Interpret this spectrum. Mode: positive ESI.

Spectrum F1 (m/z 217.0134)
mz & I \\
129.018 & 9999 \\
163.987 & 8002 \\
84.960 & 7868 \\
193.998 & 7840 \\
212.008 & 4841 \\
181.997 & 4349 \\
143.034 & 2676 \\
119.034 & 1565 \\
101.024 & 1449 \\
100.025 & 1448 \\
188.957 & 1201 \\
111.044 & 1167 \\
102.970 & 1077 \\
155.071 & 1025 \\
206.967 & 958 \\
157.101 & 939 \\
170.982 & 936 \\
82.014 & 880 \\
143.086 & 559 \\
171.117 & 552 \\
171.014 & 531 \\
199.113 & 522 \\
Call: Fragments with one fitting formula: 143.034 C6H7O4+. No confident formula. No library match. It comes off at 0.8 min.

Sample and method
Source given for the study: environmental samples
MS platform: Q Exactive
Extract: solid-phase extraction (PPL)
Material: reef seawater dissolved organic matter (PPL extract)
Setting: coral reef, Moorea
Title: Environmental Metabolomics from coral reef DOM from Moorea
